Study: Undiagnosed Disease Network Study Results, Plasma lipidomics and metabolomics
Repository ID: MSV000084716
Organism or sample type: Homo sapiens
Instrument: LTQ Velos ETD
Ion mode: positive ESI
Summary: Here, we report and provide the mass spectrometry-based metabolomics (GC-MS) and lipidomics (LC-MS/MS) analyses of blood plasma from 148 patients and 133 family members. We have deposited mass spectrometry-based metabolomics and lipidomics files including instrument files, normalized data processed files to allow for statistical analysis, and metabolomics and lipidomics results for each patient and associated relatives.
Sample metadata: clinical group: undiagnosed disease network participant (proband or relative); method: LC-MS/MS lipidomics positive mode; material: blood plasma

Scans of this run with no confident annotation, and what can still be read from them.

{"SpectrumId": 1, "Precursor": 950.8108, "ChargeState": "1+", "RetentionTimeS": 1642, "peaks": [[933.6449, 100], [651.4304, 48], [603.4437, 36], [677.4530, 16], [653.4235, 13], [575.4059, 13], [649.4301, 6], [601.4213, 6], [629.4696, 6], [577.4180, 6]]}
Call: Ion formula probably C61H108NO6+. Much of the strong signal is not assigned to this ion.

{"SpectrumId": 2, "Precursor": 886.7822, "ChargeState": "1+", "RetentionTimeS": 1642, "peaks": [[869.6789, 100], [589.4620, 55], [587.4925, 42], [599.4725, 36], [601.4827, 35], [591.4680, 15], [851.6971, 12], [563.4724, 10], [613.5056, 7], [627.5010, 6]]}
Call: Composition C56H104NO6+; not identified further. A better scan would help confirm this. Much of the strong signal is not assigned to this ion.

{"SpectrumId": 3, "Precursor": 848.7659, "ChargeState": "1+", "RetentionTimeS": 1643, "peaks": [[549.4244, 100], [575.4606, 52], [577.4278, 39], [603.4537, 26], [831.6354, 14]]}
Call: Composition C53H102NO6+; not identified further. A better scan would help confirm this. Much of the strong signal is not assigned to this ion.

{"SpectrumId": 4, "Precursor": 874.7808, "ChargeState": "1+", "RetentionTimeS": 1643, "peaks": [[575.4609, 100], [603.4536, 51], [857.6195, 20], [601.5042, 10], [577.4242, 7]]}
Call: Ion formula probably C55H104NO6+. A better scan would help confirm this. Much of the strong signal is not assigned to this ion.

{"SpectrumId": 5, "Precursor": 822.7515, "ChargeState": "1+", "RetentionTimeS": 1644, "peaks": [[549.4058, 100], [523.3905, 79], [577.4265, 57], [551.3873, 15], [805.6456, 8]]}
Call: Composition C51H100NO6+; not identified further. A better scan would help confirm this. Much of the strong signal is not assigned to this ion.

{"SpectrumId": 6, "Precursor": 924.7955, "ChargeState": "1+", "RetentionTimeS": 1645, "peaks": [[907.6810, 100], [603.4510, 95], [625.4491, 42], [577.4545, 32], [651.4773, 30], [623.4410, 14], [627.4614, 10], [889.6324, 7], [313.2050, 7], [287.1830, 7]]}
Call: Ion formula probably C59H106NO6+. Much of the strong signal is not assigned to this ion.

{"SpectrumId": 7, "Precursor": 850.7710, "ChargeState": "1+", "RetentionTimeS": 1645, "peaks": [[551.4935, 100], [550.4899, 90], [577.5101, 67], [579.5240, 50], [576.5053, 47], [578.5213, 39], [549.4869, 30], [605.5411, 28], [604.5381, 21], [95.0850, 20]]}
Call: Composition C53H102NO6+; not identified further. What was isolated is the M+2 isotope of that ion.

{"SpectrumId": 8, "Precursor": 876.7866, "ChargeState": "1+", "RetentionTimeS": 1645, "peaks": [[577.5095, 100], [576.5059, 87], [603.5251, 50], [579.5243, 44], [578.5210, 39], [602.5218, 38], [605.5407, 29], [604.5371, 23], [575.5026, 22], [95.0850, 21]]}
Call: Ion formula probably C55H104NO6+. What was isolated is the M+2 isotope of that ion.

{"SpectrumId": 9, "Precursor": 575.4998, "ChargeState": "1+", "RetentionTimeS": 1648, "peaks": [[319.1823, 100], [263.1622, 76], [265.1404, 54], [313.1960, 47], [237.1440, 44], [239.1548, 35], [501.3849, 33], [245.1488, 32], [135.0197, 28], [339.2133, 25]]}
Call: Composition C37H67O4+; not identified further. A better scan would help confirm this. Much of the strong signal is not assigned to this ion.

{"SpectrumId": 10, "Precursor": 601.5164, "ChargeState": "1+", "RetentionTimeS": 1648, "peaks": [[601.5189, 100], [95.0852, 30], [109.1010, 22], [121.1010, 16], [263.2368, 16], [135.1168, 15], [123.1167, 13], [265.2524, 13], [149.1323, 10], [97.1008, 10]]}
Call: Ion formula probably C39H69O4+.
Annotated peaks: 95.0852 = C7H11+; 97.1008 = C7H13+; 109.1010 = C8H13+; 121.1010 = C9H13+; 123.1167 = C9H15+; 135.1168 = C10H15+; 149.1323 = C11H17+; 263.2368 = C18H31O+; 265.2524 = C18H33O+; 601.5189 = C39H69O4+ (precursor)

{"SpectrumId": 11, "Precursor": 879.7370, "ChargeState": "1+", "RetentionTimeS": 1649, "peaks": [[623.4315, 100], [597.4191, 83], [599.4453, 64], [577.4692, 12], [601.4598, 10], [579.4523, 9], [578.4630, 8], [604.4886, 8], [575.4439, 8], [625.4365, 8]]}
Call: Composition C55H100NaO6+; not identified further. A better scan would help confirm this. Much of the strong signal is not assigned to this ion.

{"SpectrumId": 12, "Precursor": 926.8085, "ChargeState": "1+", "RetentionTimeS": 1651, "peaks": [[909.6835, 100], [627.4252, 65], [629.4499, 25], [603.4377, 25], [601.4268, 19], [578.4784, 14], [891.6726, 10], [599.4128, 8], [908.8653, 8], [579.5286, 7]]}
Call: Ion formula probably C59H106NO6+. What was isolated is the M+2 isotope of that ion.

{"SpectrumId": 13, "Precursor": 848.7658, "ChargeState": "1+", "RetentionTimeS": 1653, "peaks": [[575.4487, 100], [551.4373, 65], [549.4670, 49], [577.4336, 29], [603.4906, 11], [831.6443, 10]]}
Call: Ion formula probably C53H102NO6+. Much of the strong signal is not assigned to this ion.

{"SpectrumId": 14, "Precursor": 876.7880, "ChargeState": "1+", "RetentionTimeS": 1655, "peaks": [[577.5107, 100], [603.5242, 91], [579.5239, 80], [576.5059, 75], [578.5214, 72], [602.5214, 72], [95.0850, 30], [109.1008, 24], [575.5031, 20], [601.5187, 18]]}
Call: Ion formula probably C55H104NO6+. What was isolated is the M+2 isotope of that ion.

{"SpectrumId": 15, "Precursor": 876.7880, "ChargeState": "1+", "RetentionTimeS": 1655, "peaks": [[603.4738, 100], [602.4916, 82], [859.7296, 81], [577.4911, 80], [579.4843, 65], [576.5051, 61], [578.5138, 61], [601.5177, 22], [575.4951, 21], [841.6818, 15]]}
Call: Ion formula probably C55H104NO6+. What was isolated is the M+2 isotope of that ion.

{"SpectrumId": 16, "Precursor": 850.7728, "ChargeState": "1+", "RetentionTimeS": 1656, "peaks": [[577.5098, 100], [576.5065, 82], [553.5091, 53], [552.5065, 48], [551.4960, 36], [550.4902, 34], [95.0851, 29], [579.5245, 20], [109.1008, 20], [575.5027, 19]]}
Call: Composition C53H102NO6+; not identified further. What was isolated is the M+2 isotope of that ion.

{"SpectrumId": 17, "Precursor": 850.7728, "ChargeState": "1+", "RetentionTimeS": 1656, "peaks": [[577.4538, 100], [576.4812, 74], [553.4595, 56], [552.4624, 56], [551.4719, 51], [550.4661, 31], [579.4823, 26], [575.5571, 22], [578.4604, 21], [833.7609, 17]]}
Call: Ion formula probably C53H102NO6+. What was isolated is the M+2 isotope of that ion.

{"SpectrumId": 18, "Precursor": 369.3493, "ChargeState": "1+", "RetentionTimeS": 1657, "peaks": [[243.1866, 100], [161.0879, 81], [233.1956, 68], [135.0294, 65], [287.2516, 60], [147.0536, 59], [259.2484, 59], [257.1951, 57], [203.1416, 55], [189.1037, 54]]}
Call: Composition C27H45+; not identified further. A better scan would help confirm this. Much of the strong signal is not assigned to this ion.

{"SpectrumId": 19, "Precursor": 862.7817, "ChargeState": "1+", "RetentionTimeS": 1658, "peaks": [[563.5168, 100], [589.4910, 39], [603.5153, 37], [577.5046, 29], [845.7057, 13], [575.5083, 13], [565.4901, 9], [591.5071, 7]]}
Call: Ion formula probably C54H104NO6+.

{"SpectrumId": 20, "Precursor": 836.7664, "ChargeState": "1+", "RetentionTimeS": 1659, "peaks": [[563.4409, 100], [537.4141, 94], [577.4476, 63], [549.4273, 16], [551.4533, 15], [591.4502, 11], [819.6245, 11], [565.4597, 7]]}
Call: Composition C52H102NO6+; not identified further. A better scan would help confirm this. Much of the strong signal is not assigned to this ion.

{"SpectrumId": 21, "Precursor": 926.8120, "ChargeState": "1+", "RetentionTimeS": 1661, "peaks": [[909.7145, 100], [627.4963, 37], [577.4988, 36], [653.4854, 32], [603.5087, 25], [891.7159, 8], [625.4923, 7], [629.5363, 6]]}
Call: Ion formula probably C59H108NO6+. Much of the strong signal is not assigned to this ion.

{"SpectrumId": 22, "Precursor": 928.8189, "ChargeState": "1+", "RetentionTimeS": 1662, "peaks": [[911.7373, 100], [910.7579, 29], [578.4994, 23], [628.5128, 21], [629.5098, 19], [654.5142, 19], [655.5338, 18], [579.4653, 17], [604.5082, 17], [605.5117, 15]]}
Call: Ion formula probably C59H108NO6+. What was isolated is the M+2 isotope of that ion.

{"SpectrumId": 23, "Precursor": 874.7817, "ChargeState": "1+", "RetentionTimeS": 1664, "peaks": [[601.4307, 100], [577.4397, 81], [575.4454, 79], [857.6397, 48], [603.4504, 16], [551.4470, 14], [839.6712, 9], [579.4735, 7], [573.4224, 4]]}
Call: Ion formula probably C55H104NO6+. A better scan would help confirm this. Much of the strong signal is not assigned to this ion.

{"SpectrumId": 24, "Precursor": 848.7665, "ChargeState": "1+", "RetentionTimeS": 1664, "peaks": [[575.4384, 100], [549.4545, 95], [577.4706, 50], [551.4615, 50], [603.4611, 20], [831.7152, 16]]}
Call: Composition C53H102NO6+; not identified further. A better scan would help confirm this.

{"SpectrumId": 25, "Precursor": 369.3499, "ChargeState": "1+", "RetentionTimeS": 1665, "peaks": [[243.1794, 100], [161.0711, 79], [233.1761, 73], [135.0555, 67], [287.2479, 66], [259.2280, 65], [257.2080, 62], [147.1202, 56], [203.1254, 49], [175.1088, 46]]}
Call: Composition C27H45+; not identified further. A better scan would help confirm this. Much of the strong signal is not assigned to this ion.

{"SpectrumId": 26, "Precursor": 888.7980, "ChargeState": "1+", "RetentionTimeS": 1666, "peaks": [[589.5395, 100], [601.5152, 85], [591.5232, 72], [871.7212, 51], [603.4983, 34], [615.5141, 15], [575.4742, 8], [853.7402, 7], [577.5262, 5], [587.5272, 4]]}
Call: Composition C56H106NO6+; not identified further. A better scan would help confirm this.
Annotated peaks: 589.5395 = C35H73O6+; 591.5232 = C37H69NO4+•; 601.5152 = C39H69O4+; 603.4983 = C38H67O5+

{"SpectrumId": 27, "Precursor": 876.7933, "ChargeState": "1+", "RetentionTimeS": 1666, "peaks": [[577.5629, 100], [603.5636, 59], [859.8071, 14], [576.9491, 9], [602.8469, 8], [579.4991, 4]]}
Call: Ion formula probably C55H106NO6+. A better scan would help confirm this.

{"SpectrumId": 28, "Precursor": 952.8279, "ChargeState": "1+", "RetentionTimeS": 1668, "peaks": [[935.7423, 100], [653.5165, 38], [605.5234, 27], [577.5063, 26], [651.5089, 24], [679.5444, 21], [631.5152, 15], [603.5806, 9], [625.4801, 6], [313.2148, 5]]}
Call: Composition C61H110NO6+; not identified further. Much of the strong signal is not assigned to this ion.

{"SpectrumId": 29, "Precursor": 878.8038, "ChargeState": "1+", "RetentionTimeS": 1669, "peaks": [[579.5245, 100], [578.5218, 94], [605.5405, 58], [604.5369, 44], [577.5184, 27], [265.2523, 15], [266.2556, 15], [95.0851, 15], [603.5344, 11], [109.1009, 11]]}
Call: Ion formula probably C55H106NO6+. What was isolated is the M+2 isotope of that ion.

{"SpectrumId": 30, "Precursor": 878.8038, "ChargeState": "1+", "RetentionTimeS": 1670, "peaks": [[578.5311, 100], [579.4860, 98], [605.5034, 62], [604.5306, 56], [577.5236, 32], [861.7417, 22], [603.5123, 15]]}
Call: Ion formula probably C55H106NO6+. What was isolated is the M+2 isotope of that ion.

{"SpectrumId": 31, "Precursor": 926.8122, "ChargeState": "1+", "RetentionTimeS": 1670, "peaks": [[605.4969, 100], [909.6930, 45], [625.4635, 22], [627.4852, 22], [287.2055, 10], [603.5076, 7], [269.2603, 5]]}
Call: Composition C59H108NO6+; not identified further. A better scan would help confirm this.

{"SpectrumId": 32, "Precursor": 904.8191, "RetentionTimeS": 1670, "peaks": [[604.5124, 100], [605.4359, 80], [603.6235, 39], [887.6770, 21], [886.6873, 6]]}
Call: Ion formula probably C57H108NO6+. What was isolated is the M+2 isotope of that ion.

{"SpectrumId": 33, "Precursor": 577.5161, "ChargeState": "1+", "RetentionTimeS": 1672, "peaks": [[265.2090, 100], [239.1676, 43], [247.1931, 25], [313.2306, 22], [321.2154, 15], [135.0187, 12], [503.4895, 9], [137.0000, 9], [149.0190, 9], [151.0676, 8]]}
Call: Composition C37H69O4+; not identified further. A better scan would help confirm this. Much of the strong signal is not assigned to this ion.

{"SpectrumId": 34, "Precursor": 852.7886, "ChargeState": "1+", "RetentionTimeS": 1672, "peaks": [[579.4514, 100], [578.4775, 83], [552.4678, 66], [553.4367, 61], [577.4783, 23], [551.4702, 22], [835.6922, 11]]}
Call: Ion formula probably C53H104NO6+. What was isolated is the M+2 isotope of that ion.
